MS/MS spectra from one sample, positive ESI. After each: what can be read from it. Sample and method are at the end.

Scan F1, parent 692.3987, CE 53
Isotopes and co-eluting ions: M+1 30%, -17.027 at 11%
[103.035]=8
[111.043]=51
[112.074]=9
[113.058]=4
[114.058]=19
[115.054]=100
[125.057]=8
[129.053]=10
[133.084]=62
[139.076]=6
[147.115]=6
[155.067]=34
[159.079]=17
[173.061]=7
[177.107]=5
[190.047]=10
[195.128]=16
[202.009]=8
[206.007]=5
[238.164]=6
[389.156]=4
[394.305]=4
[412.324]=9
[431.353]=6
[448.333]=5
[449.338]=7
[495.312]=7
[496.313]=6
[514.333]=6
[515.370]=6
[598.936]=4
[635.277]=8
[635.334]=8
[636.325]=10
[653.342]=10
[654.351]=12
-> By mass alone: 147.115 C11H15+, 115.054 C9H7+. Elutes at 6.9 min.

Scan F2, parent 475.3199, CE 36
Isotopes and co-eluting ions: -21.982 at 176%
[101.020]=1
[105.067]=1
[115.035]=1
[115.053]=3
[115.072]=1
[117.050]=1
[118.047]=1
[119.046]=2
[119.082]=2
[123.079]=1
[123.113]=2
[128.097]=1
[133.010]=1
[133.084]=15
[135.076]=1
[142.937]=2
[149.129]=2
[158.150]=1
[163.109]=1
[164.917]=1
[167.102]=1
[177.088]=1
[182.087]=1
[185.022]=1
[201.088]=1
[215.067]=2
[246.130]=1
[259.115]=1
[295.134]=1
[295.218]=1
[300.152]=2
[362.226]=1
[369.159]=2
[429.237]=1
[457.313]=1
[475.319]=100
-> Tentatively O=C1CCCCCNC(=O)CCCCCNC(=O)CCCCCNC(=O)CCCCCN1 (C24H44N4O4, [M+Na]+). Another ion of the same compound would help confirm this. Elutes at 6.3 min.
Peaks:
- m/z 475.319 precursor
- m/z 457.313 C24H42N4NaO3+
- m/z 362.226 C19H33NNaO4+
- m/z 295.134 C11H20N4NaO4+
- m/z 167.102 C8H16NaO2+
- m/z 123.079 C8H11O+
- m/z 119.046 C6H8NaO+
- m/z 115.053 C9H7+
- m/z 101.020 C2H6NaO3+

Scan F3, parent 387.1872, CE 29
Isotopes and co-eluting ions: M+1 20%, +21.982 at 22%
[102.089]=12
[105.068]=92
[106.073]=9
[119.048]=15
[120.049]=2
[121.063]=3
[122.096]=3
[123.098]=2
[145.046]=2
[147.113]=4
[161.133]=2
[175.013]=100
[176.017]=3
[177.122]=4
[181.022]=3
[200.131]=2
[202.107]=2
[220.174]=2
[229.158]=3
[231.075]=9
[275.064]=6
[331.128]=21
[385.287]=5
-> Ion formula probably C21H27N2O5+. A better scan would help confirm this. Elutes at 6.5 min.
Peaks:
- m/z 331.128 C17H19N2O5+
- m/z 275.064 C13H11N2O5+
- m/z 231.075 C12H11N2O3+
- m/z 119.048 C8H7O+
- m/z 105.068 C8H9+
Structure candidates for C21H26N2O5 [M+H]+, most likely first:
- COc1cc(C(=O)N(CCCC(=O)O)C(=O)C(C)C(C)C)c2ccccc2n1 (0.12)
- something else (0.88)

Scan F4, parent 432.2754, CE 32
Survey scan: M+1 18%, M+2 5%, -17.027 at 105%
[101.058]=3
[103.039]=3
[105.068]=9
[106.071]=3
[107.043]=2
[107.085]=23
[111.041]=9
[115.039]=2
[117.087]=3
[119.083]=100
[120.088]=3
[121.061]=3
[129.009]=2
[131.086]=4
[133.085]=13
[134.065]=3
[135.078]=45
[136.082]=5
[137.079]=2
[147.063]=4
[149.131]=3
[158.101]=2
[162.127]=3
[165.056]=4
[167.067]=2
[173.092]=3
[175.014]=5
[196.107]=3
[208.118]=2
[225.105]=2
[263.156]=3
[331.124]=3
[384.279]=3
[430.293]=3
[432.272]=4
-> By mass alone: 107.085 C8H11+, 105.068 C8H9+. Elutes at 6.4 min.

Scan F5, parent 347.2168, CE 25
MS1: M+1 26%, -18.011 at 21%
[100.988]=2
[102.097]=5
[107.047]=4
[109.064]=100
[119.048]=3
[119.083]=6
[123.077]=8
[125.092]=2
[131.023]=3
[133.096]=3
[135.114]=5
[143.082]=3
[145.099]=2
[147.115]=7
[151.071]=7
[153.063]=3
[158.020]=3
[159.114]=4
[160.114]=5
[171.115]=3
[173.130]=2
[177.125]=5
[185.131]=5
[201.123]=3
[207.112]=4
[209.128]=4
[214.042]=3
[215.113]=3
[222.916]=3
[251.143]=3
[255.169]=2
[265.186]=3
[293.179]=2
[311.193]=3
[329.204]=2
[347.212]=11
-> Ion C21H31O4+, likely [M+H]+ of C21H30O4; structure open. A better scan would help confirm this. Elutes at 6.3 min.
Peaks:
- m/z 185.131 C14H17+
- m/z 109.064 C7H9O+
Structure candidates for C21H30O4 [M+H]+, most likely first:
- 18-Hydroxy-11-deoxycorticosterone, CC12CCC(=O)C=C1CCC1C2CCC2(CO)C(C(=O)CO)CCC12 (0.14)
- CC12CCC(=O)C=C1CCC1C2CCC2(C)C(C(=O)C(O)O)CCC12 (0.11)
- Algestone, CC(=O)C1(O)C(O)CC2C3CC=C4CC(=O)CCC4(C)C3CCC21C (0.10)
- 4-Pregnene-16alpha,21-diol-3,20-dione, CC12CCC(=O)C=C1CCC1C2CCC2(C)C1CC(O)C2C(=O)CO (0.07)
- something else (0.58)

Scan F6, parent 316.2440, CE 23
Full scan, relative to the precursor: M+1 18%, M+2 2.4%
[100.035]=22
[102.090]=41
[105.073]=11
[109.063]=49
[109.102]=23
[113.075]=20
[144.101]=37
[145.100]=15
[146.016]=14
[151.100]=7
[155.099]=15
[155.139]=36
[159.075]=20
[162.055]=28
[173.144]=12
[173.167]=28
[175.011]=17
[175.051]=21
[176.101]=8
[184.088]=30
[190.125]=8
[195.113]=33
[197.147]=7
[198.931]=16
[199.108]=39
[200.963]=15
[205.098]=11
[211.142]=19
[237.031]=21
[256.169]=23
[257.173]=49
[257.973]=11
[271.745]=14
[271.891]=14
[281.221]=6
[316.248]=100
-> Not annotated. Elutes at 6.6 min.

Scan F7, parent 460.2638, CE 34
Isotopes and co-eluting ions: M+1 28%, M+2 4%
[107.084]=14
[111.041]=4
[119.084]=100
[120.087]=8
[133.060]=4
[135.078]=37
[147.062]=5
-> Ion formula probably C26H38NO6+. A better scan would help confirm this. Elutes at 6.7 min.
Peaks:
- m/z 119.084 C9H11+
- m/z 107.084 C8H11+

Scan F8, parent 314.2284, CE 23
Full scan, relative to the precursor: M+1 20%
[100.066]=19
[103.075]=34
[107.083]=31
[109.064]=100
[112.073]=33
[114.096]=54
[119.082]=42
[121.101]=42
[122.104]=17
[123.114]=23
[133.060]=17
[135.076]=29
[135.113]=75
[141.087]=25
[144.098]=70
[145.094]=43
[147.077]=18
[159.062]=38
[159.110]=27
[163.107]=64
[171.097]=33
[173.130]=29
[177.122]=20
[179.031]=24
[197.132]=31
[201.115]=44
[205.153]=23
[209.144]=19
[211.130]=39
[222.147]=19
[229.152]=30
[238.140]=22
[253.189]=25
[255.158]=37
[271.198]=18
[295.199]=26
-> Ion formula probably C17H32NO4+. A better scan would help confirm this. Much of the strong signal is not assigned to this ion. Elutes at 6.4 min.

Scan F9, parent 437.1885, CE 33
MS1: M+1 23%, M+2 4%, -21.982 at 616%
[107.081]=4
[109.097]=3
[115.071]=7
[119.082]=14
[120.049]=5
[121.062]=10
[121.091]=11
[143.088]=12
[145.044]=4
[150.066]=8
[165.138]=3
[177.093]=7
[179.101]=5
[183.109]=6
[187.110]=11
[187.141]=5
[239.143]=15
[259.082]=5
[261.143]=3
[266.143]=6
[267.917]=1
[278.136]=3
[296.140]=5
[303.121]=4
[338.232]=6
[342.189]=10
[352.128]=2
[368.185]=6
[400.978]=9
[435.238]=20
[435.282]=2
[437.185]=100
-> By mass alone: 165.138 C10H17N2+, 107.081 C3H11N2O2+. Elutes at 6.5 min.

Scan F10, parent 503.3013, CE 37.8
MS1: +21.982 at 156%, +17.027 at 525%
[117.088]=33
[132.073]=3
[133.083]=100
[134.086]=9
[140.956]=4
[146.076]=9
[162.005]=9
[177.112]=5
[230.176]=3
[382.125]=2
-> Ion formula probably C22H47O12+. A better scan would help confirm this. Much of the strong signal is not assigned to this ion. Elutes at 6.6 min.

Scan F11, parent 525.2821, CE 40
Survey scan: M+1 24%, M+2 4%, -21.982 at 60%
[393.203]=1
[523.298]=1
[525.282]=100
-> Ion formula probably C22H46NaO12+. Another ion of the same compound would help confirm this. Elutes at 6.8 min.

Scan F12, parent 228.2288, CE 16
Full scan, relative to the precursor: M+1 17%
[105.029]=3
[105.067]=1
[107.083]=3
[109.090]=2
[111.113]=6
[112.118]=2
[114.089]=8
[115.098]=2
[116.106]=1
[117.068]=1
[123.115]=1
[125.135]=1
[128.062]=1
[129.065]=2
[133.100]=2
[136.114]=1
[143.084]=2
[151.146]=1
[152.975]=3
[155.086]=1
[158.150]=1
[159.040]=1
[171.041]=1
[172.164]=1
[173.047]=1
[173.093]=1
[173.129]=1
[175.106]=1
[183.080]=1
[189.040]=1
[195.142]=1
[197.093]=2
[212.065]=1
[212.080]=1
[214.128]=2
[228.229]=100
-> Unknown. Elutes at 6.4 min.

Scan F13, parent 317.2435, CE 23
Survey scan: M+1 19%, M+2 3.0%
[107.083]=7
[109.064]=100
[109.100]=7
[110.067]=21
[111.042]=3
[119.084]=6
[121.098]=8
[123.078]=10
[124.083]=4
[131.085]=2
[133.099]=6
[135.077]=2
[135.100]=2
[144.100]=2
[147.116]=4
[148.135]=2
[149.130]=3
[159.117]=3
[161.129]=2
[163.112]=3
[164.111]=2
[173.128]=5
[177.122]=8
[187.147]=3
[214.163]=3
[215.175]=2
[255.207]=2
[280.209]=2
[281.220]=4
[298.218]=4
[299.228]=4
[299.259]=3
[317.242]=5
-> By mass alone: 109.100 C8H13+. Ranked ion formulas (unconfirmed): C21H33O2+ (score 0.29, explains 34%). Elutes at 6.8 min.

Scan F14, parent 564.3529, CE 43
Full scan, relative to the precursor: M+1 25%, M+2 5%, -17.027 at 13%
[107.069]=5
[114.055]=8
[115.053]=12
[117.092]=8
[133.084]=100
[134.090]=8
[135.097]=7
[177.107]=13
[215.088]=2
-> Ion formula probably C24H54NO13+. The call may need more than this one scan. Much of the strong signal is not assigned to this ion. Elutes at 6.8 min.

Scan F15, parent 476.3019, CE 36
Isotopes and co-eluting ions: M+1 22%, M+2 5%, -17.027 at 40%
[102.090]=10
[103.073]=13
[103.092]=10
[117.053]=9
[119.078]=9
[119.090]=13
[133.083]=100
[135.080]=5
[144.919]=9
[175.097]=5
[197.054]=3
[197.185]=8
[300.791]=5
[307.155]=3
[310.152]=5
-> By mass alone: 135.080 C9H11O+, 117.053 C5H9O3+. Elutes at 6.7 min.

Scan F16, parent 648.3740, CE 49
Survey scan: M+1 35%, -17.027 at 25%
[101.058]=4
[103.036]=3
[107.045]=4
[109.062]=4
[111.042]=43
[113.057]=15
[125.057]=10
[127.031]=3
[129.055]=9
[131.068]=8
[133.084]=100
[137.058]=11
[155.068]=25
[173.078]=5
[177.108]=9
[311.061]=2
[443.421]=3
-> Ion formula probably C28H58NO15+. The call may need more than this one scan. Elutes at 6.9 min.
Peaks:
- m/z 137.058 C8H9O2+
- m/z 133.084 C6H13O3+
- m/z 111.042 C6H7O2+
- m/z 101.058 C5H9O2+

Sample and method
Organism or sample type: Homo sapiens
Instrument: Agilent 6550 QTOF
Sample: material: follicular fluid; method: RPLC positive mode; fertility status: Control; sample source: Follicular fluid
Study: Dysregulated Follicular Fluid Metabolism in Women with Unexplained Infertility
